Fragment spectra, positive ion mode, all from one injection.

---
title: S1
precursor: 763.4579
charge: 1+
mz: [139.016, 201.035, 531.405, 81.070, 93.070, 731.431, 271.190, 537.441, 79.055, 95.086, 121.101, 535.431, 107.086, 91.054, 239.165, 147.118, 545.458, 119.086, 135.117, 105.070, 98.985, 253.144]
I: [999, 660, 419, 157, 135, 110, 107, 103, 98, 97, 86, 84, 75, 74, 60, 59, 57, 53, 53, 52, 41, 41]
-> Neutral losses: CH4O to 731.431. Small ions: 135.117 C10H15+, 121.101 C9H13+, 119.086 C9H11+, 107.086 C8H11+, 105.070 C8H9+, 95.086 C7H11+, 93.070 C7H9+, 91.054 C7H7+, 81.070 C6H9+, 79.055 C6H7+. No formula scored well. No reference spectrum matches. Eluted at 5.7 min.

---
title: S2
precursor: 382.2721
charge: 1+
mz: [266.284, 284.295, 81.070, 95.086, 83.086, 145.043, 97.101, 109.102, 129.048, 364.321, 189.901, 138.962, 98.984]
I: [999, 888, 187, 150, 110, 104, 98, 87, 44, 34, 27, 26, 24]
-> Likely the lipid SPBP 18:0;O2 (C18H40NO5P, [M+H]+). Eluted at 5.7 min.
Assigned peaks: 284.295 C18H38NO+ (loss of H3PO4); 109.102 C8H13+; 97.101 C7H13+; 95.086 C7H11+; 83.086 C6H11+; 81.070 C6H9+

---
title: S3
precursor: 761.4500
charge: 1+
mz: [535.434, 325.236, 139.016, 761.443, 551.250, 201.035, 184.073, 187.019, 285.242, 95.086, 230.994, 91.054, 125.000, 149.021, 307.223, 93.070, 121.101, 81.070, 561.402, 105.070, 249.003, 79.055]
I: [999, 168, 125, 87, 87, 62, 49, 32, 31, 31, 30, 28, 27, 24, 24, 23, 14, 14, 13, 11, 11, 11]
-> Tentatively the lipid SQDG 28:0 (C37H70O12S, [M+Na]+). This scan alone may not settle the call. Eluted at 5.7 min.
Assigned peaks: 761.443 C37H70NaO12S+ precursor; 551.250 C23H44NaO11S+; 535.434 C31H60NaO5+; 325.236 C17H34NaO4+

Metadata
Instrument: Q-Exactive
Study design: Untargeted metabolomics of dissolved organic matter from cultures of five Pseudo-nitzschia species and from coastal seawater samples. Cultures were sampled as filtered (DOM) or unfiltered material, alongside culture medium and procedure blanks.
Sample metadata: run type: blank
Dataset: Pseudonitzschia Metabolomes
Repository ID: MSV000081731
